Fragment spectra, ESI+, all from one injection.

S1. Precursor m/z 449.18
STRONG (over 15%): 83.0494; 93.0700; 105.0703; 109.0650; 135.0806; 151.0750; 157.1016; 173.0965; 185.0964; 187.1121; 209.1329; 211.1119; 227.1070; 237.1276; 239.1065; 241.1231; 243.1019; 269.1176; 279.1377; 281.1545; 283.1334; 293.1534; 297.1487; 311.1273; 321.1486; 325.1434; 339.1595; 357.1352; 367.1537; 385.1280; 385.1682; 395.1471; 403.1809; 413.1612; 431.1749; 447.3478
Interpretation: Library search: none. No confident formula. Fragments with one fitting formula: 135.0806 C9H11O+, 109.0650 C7H9O+, 105.0703 C8H9+, 93.0700 C7H9+, 83.0494 C5H7O+. Retention time: 304 s.

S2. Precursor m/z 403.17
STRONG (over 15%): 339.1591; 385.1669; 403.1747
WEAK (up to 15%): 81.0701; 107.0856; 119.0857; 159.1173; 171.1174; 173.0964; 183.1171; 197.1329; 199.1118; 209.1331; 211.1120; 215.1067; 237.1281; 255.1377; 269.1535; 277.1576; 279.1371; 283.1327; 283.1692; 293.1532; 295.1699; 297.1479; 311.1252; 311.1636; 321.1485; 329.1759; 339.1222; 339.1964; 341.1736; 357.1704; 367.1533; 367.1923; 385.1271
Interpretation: Probably not a sample metabolite as such: calcium adduct ion, CaC17H33NO5S+. Estimated probability 0.54. Retention time: 347 s.

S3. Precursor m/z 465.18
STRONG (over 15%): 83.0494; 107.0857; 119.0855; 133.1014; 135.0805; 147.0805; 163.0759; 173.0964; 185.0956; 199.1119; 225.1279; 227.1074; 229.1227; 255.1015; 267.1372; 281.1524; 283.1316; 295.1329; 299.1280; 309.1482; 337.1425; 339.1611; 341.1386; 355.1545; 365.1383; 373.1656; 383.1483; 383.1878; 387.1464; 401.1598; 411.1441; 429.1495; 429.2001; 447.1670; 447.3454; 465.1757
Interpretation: Probably not a sample metabolite as such: calcium adduct ion, CaC17H35N3O7S+. Estimated probability 0.52. Retention time: 290 s.

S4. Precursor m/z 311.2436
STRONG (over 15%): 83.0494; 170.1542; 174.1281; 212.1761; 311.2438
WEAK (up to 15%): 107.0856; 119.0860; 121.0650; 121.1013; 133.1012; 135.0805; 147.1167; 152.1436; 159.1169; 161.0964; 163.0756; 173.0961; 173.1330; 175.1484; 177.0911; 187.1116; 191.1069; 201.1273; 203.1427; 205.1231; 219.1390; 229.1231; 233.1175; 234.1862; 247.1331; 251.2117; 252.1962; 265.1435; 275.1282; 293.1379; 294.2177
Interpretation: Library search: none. No confident formula. Fragments with one fitting formula: 170.1542 C10H20NO+, 152.1436 C10H18N+, 107.0856 C8H11+, 83.0494 C5H7O+. Retention time: 377 s.

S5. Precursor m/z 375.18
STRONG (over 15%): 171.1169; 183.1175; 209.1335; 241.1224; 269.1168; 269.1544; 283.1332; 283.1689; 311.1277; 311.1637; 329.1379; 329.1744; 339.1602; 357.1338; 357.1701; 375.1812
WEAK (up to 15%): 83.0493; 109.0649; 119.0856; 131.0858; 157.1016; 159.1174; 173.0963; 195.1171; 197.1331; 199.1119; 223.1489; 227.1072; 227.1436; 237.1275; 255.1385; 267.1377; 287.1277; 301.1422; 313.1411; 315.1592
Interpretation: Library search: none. No confident formula. Fragments with one fitting formula: 171.1169 C13H15+, 159.1174 C12H15+, 131.0858 C10H11+, 119.0856 C9H11+, 109.0649 C7H9O+, 83.0493 C5H7O+. Retention time: 345 s.

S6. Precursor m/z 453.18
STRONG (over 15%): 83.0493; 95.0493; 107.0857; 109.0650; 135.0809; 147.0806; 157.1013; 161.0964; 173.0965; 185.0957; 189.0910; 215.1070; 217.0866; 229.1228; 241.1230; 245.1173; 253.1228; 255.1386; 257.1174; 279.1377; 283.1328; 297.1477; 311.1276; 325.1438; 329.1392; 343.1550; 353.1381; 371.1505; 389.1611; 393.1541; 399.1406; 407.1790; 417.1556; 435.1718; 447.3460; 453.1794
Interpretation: Probably not a sample metabolite as such: calcium adduct ion, CaC18H36NO7Cl+. Estimated probability 0.52. Retention time: 289 s.

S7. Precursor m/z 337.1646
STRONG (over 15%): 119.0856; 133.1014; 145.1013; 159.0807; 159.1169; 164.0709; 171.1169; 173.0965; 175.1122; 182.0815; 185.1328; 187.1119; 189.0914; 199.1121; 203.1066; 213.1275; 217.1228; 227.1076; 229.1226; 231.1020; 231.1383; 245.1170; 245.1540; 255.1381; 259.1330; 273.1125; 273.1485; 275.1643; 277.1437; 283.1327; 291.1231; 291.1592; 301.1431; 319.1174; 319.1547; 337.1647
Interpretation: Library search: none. No confident formula. Fragments with one fitting formula: 171.1169 C13H15+, 159.1169 C12H15+, 133.1014 C10H13+, 119.0856 C9H11+. Retention time: 318 s.

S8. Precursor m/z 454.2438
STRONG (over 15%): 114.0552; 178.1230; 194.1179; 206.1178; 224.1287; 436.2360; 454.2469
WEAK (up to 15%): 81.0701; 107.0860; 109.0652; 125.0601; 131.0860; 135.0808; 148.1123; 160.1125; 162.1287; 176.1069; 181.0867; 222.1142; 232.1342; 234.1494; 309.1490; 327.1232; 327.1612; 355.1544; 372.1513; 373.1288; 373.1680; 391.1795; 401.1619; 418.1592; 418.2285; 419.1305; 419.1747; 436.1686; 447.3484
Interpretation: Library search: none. No confident formula. Fragments with one fitting formula: 160.1125 C11H14N+, 148.1123 C10H14N+, 135.0808 C9H11O+, 131.0860 C10H11+, 125.0601 C7H9O2+, 114.0552 C5H8NO2+, 109.0652 C7H9O+, 107.0860 C8H11+. Retention time: 302 s.

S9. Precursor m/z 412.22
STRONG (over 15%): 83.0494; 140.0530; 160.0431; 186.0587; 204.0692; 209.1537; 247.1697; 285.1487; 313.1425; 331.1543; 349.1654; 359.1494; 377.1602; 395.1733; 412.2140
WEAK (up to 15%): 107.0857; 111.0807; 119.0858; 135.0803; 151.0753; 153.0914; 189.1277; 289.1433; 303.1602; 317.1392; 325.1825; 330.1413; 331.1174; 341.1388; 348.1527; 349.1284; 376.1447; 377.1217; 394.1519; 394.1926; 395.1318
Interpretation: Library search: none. No confident formula. Fragments with one fitting formula: 153.0914 C9H13O2+, 135.0803 C9H11O+, 119.0858 C9H11+, 111.0807 C7H11O+, 107.0857 C8H11+, 83.0494 C5H7O+. Retention time: 321 s.

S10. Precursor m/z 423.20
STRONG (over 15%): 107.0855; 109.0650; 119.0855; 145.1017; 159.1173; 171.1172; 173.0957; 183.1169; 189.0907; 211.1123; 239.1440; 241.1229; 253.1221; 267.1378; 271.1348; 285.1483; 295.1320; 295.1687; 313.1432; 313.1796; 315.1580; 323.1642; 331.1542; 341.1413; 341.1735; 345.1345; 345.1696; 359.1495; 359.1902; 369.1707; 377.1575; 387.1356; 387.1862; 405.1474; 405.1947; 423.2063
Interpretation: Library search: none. No confident formula. Fragments with one fitting formula: 171.1172 C13H15+, 159.1173 C12H15+, 119.0855 C9H11+, 109.0650 C7H9O+, 107.0855 C8H11+. Retention time: 344 s.

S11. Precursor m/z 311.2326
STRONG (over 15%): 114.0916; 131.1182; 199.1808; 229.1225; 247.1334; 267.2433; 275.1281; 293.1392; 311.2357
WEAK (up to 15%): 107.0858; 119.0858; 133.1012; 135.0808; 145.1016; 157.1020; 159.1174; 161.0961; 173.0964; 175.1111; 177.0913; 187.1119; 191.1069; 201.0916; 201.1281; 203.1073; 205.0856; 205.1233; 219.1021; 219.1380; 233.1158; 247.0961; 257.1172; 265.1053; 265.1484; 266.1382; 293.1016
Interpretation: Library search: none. No confident formula. Fragments with one fitting formula: 135.0808 C9H11O+, 133.1012 C10H13+, 131.1182 C6H15N2O+, 119.0858 C9H11+, 114.0916 C6H12NO+, 107.0858 C8H11+. Retention time: 281 s.

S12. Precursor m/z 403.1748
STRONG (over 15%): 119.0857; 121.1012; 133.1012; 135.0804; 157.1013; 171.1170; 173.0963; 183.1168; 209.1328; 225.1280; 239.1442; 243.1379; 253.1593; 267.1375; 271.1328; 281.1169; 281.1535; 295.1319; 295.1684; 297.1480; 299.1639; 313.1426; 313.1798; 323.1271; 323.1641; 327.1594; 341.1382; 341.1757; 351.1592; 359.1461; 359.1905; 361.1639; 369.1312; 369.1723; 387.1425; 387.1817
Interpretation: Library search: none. No confident formula. Fragments with one fitting formula: 171.1170 C13H15+, 135.0804 C9H11O+, 133.1012 C10H13+, 121.1012 C9H13+, 119.0857 C9H11+. Retention time: 351 s.

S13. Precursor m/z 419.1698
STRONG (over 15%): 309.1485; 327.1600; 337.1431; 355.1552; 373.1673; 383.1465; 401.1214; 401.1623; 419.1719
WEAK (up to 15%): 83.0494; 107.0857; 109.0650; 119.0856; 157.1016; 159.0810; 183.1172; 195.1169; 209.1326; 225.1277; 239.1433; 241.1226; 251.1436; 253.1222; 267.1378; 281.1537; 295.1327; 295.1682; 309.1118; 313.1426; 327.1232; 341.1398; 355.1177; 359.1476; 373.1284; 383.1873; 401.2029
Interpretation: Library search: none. No confident formula. Fragments with one fitting formula: 119.0856 C9H11+, 109.0650 C7H9O+, 107.0857 C8H11+, 83.0494 C5H7O+. Retention time: 301 s.

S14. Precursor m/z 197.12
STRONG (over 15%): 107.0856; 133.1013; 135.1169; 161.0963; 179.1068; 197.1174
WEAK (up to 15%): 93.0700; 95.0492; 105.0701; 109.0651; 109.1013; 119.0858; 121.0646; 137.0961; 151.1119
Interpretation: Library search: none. No confident formula. Retention time: 271 s.

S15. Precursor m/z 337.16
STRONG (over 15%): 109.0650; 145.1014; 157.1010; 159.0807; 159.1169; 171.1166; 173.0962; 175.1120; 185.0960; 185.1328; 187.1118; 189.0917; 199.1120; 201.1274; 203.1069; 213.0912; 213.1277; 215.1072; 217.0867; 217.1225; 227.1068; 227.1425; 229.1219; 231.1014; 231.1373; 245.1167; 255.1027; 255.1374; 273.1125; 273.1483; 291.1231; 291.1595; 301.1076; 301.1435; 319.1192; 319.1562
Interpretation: Probably not a sample metabolite as such: calcium adduct ion, CaC13H31NO4S+. Estimated probability 0.67. Retention time: 264 s.

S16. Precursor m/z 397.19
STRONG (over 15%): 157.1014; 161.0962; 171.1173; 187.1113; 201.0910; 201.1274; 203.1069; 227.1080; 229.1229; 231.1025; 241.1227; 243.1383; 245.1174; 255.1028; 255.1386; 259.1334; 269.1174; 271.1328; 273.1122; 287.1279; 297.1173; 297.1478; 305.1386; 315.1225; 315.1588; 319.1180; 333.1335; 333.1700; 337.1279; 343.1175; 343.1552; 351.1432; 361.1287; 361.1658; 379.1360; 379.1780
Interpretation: Probably not a sample metabolite as such: calcium adduct ion, CaC16H36NO5Cl+. Estimated probability 0.58. Retention time: 285 s.

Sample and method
Source given for the study: environmental samples
Mass spectrometer: Q Exactive
Study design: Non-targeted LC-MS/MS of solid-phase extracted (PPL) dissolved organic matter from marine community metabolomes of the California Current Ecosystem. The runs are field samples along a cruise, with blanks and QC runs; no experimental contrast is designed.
Material: seawater dissolved organic matter
Extract: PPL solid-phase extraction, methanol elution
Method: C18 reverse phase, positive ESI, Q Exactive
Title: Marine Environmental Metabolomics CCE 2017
